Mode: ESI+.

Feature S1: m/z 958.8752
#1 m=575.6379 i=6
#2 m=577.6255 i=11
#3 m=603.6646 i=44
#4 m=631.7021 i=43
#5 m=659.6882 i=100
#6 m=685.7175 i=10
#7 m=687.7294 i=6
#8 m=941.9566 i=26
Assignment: Best ion formula, uncertain: C61H116NO6+. A better scan would help confirm this. Observed at 72.5 min.

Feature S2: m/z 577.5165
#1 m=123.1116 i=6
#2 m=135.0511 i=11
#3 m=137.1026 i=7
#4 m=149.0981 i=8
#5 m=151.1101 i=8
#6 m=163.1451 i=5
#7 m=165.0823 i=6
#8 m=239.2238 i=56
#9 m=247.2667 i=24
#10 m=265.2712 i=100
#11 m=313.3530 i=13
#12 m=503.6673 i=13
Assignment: The ion is C37H69O4+. A better scan would help confirm this. Much of the strong signal is not assigned to this ion. Observed at 72.4 min.

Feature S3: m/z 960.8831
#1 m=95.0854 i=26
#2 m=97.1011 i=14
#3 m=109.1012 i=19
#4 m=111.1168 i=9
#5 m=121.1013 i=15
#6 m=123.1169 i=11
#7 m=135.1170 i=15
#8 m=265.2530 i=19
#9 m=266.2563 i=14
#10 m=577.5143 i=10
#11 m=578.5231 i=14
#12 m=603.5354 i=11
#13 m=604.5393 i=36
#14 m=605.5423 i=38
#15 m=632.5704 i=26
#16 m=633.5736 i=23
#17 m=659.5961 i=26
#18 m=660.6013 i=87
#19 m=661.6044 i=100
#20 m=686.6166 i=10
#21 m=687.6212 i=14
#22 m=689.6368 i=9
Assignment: The ion is C61H116NO6+. The selected precursor is its M+2 isotope peak. Observed at 72.5 min.

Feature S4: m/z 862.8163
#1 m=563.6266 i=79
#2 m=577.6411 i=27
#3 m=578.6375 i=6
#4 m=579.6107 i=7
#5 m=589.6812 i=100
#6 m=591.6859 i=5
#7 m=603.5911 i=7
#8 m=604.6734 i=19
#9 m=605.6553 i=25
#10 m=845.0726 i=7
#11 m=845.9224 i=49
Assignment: Best ion formula, uncertain: C55H108NO5+. A better scan would help confirm this. Observed at 72.2 min.

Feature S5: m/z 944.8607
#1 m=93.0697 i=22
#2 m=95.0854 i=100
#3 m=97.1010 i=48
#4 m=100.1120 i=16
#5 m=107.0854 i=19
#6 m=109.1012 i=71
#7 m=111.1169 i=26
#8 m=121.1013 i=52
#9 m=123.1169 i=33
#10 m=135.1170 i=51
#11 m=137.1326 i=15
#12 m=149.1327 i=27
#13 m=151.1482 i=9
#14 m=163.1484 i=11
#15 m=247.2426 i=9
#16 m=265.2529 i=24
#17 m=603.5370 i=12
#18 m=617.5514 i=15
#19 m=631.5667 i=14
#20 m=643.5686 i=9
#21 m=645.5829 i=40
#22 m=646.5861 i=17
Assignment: Best ion formula, uncertain: C60H114NO6+. A better scan would help confirm this. Confidence 0.79. Observed at 72.3 min.
Peaks:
- 645.5829: C42H77O4+
- 643.5686: C42H75O4+
- 631.5667: C41H75O4+
- 617.5514: C40H73O4+
- 603.5370: C39H71O4+
- 265.2529: C18H33O+
- 247.2426: C18H31+
- 163.1484: C12H19+
- 151.1482: C11H19+
- 149.1327: C11H17+
- 137.1326: C10H17+
- 135.1170: C10H15+
- 123.1169: C9H15+
- 121.1013: C9H13+
- 111.1169: C8H15+
- 109.1012: C8H13+
- 107.0854: C8H11+
- 97.1010: C7H13+
- 95.0854: C7H11+
- 93.0697: C7H9+

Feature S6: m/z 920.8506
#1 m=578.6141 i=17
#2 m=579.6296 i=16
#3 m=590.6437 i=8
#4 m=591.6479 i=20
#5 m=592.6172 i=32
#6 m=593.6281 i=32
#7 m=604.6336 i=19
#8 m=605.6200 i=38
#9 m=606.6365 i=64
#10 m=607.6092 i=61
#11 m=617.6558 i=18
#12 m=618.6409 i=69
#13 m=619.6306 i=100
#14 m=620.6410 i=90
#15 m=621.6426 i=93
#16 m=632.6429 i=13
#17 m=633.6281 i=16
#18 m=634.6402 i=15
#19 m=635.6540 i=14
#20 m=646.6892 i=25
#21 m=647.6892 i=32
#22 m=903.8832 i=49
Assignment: Best ion formula, uncertain: C58H112NO6+. The selected precursor is its M+2 isotope peak. Observed at 72.3 min.

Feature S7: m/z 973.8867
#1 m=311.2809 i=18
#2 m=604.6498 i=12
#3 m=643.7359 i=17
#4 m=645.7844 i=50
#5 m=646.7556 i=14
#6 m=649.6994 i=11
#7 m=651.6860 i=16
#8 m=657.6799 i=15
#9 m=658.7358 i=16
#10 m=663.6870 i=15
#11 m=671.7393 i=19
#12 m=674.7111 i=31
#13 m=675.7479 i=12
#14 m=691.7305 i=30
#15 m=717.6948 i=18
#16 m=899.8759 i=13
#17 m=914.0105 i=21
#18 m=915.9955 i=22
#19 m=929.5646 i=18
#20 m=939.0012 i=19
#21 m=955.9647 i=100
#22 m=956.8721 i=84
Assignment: The ion is C61H117N2O6+. Another ion of the same compound would help confirm this. Observed at 72.6 min.

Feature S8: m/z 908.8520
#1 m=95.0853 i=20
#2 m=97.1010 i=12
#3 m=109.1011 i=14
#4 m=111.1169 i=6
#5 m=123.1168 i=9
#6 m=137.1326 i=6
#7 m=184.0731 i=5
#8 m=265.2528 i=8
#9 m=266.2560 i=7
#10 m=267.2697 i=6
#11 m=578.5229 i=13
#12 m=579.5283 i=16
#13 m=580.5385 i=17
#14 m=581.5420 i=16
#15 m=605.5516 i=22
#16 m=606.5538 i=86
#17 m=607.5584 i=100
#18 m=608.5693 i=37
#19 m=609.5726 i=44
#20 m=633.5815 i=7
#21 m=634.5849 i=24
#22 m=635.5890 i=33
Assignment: The ion is C57H112NO6+. The selected precursor is its M+2 isotope peak. Observed at 72.5 min.

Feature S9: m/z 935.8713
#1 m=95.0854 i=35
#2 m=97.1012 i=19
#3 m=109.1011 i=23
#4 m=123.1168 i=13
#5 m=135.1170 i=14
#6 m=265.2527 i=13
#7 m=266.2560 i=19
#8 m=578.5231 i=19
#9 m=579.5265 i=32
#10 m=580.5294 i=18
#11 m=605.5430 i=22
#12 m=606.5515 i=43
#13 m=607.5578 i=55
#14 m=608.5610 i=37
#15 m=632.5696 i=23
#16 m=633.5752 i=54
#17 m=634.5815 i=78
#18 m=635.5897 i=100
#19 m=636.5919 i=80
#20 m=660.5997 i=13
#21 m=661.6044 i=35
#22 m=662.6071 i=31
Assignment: Low-mass fragments fit 135.1170 C10H15+, 123.1168 C9H15+, 109.1011 C8H13+, 97.1012 C7H13+, 95.0854 C7H11+. Observed at 72.5 min.

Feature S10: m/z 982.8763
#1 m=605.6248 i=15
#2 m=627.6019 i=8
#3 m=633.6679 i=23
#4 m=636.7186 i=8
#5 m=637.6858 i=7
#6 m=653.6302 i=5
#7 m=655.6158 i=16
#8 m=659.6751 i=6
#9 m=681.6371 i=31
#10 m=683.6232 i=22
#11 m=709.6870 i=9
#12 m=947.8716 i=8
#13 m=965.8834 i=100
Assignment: The ion is C63H116NO6+. Observed at 72.3 min.

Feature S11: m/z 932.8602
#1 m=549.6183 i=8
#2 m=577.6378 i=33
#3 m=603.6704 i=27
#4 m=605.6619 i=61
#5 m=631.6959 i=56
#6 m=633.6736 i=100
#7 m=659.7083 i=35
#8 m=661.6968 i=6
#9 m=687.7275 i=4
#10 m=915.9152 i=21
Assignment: The ion is C59H114NO6+. A better scan would help confirm this. Observed at 72.6 min.

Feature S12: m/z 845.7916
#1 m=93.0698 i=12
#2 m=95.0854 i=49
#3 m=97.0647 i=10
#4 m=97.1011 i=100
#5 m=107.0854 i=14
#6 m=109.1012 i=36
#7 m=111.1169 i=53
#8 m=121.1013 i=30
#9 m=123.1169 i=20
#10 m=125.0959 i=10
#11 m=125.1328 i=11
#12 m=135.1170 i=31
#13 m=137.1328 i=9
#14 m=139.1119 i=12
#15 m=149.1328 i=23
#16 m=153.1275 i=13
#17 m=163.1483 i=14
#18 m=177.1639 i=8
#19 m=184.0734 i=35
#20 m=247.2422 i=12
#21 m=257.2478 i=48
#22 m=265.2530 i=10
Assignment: Low-mass fragments fit 163.1483 C12H19+, 153.1275 C10H17O+, 149.1328 C11H17+, 139.1119 C9H15O+, 137.1328 C10H17+, 135.1170 C10H15+, 125.1328 C9H17+, 123.1169 C9H15+, 121.1013 C9H13+, 111.1169 C8H15+, 109.1012 C8H13+, 107.0854 C8H11+, 97.1011 C7H13+, 97.0647 C6H9O+, 95.0854 C7H11+, 93.0698 C7H9+. Observed at 72.4 min.

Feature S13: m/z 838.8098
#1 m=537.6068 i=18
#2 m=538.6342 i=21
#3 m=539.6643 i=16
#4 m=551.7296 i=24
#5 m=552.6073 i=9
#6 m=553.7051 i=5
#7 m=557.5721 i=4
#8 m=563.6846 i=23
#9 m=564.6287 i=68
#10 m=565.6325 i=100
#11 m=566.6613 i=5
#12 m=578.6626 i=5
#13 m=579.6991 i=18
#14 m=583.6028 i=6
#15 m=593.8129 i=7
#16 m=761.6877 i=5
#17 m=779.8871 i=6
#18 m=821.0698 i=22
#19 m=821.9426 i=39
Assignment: Best ion formula, uncertain: C53H106NO5+. The selected precursor is its M+2 isotope peak. Observed at 72.3 min.

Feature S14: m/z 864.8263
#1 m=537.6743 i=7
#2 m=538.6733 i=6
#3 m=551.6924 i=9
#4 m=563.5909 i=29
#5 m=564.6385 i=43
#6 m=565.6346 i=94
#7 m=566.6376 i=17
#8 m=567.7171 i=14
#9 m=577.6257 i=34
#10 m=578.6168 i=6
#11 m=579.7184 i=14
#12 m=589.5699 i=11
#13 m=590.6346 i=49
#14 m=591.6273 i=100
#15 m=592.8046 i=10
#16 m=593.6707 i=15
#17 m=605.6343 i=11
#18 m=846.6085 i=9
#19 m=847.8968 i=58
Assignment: Best ion formula, uncertain: C55H108NO5+. The selected precursor is its M+2 isotope peak. Observed at 72.5 min.

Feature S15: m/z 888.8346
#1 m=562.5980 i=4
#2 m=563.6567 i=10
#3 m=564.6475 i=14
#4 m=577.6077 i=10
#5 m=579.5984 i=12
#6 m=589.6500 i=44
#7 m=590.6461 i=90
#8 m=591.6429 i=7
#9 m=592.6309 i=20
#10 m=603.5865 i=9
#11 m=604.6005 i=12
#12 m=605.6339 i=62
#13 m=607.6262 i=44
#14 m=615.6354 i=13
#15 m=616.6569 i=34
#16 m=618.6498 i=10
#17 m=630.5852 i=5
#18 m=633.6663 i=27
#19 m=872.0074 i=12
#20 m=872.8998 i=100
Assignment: Best ion formula, uncertain: C57H110NO5+. A better scan would help confirm this. Observed at 72.5 min.

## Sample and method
Sample origin: Homo sapiens
Instrument: LTQ Orbitrap Velos
Sample: treatment: MERS-CoV delta16 mutant infection; time: 12 hours; method: lipidomics, positive mode; material: Calu-3 2B4 cells
Title: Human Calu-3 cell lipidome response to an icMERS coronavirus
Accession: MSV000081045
